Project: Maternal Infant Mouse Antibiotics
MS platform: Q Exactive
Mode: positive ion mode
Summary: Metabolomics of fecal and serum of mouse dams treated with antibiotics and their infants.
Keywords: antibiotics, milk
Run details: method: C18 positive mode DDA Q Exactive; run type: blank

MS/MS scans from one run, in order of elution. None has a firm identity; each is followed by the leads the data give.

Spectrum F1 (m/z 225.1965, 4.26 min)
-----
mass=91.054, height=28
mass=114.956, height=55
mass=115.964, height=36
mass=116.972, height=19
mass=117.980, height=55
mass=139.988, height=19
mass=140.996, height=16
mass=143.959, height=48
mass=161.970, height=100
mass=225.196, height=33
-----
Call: Composition C13H25N2O+; not identified further. This scan alone may not settle the call. Some main peaks are unassigned, so the spectrum may be mixed.

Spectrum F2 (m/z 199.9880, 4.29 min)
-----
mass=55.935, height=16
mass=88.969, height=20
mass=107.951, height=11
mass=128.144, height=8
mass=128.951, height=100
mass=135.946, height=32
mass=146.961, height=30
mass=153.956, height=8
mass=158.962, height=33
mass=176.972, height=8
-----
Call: Reads as inorganic or metal-containing ion.

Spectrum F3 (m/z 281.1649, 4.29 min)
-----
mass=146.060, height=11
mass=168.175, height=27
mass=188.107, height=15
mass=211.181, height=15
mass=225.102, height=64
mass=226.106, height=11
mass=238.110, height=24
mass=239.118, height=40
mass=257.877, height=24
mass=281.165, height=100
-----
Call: Ion formula probably C18H21N2O+.
Peaks: 146.060 C9H8NO+; 188.107 C12H14NO+ (loss of C6H7N); 225.102 C14H13N2O+ (loss of C4H8); 238.110 C15H14N2O+•; 239.118 C15H15N2O+ (loss of C3H6); 281.165 C18H21N2O+ precursor
